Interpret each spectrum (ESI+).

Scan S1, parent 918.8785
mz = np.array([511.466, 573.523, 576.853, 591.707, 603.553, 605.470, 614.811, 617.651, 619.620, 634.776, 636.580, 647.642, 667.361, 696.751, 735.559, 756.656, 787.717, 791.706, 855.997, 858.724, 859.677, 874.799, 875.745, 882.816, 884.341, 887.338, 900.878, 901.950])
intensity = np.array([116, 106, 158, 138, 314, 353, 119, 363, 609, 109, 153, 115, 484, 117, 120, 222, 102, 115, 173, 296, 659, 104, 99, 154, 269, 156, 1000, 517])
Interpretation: Best ion formula, uncertain: C59H116NO5+. Eluted at 4393 s.

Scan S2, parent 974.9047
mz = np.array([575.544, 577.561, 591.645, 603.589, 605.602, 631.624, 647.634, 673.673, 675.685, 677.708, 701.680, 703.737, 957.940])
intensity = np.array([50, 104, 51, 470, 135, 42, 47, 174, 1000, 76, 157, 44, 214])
annotation = ["", "", "", "", "", "", "", "", "", "", "C47H89O3+", "", ""]
Interpretation: Best ion formula, uncertain: C62H120NO6+. This scan alone may not settle the call. (p = 0.83). Eluted at 4386 s.

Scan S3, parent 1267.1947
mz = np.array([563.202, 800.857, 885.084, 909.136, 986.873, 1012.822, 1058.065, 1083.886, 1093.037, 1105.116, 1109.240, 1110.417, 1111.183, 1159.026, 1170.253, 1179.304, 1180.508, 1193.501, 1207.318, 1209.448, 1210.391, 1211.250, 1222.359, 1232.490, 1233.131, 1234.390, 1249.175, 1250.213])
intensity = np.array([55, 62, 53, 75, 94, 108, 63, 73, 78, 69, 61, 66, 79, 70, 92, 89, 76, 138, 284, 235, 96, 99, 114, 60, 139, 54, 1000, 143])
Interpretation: Best ion formula, uncertain: C86H156NO4+. Another ion of the same compound would help confirm this. Eluted at 4375 s.

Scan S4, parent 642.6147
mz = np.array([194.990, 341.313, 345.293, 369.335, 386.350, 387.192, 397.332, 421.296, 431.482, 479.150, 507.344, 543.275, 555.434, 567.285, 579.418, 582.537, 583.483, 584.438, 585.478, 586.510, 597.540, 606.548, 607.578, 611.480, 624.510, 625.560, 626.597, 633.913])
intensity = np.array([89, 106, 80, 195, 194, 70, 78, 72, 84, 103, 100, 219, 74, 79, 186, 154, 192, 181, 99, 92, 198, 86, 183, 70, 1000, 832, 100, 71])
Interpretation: Best ion formula, uncertain: C43H80NO2+. Eluted at 4376 s.

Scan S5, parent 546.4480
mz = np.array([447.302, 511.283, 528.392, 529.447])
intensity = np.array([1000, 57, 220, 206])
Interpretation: Best ion formula, uncertain: C34H60NO4+. This scan alone may not settle the call. Some main peaks are unassigned, so the spectrum may be mixed. Eluted at 4392 s.

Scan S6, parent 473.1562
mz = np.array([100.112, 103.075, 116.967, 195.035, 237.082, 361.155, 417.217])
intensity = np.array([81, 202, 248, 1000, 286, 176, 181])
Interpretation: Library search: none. No formula scored well. Small ions: 103.075 C5H11O2+, 100.112 C6H14N+. Eluted at 4380 s.

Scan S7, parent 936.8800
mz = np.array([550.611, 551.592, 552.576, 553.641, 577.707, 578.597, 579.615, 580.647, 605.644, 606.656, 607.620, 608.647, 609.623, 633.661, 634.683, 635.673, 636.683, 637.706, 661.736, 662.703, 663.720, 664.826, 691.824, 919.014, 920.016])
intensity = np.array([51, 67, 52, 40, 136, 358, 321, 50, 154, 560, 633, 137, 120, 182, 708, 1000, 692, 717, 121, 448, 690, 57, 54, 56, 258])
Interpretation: Best ion formula, uncertain: C59H116NO6+. What was isolated is the M+2 isotope of that ion. Eluted at 4370 s.

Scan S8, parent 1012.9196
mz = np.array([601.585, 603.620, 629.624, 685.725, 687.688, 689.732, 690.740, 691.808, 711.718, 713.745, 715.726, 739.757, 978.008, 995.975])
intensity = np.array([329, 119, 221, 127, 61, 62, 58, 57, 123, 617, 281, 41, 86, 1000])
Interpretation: Best ion formula, uncertain: C65H122NO6+. Eluted at 4371 s.

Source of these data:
Organism or sample type: Mus musculus
Mass spectrometer: LTQ Orbitrap Velos
Preparation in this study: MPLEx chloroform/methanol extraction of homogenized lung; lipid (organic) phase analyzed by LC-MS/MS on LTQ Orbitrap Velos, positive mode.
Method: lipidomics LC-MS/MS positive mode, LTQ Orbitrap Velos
Time: 4 days
Material: lung
Dataset: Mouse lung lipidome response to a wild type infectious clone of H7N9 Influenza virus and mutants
Tags: omics, lipidomics, H7N9
